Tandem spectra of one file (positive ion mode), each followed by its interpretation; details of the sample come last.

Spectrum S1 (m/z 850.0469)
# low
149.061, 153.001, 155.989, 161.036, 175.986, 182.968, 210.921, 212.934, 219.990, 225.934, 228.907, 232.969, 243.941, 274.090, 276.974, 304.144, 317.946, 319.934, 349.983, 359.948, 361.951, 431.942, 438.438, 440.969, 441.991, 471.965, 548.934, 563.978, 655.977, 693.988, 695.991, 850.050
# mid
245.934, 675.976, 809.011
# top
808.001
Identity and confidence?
Tentative composition C36H25KN7O10S3+. Class: Naphthalenes. (p = 0.58). Retention 0.9 min.
Peaks:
808.001 = C33H19KN7O10S3+
809.011 = C33H20KN7O10S3+•
850.050 = C36H25KN7O10S3+ precursor

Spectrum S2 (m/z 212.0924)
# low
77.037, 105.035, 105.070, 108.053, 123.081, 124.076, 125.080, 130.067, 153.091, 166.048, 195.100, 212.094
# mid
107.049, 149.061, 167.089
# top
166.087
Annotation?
Likely formula C10H13NO4 ([M+H]+, ion C10H14NO4+). Class: Carboxylic acids and derivatives. (p = 0.83). Retention 2.7 min.
Peaks:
107.049 = C7H7O+
149.061 = C9H9O2+
166.087 = C9H12NO2+
212.094 = C10H14NO4+ precursor

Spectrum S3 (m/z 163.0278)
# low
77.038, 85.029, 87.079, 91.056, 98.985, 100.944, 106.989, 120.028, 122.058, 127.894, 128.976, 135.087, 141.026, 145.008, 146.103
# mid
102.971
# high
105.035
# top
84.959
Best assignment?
Likely inorganic or metal-containing ion. (p = 0.80). Retention 1.3 min.

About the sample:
Organism or sample type: Homo sapiens
Instrument: maXis
This injection: extract: ethanol extraction; recent antibiotic use: <1 week; material: stool
Title: CMI - UVA Fecal Metabolomics 10.11.2018
Repository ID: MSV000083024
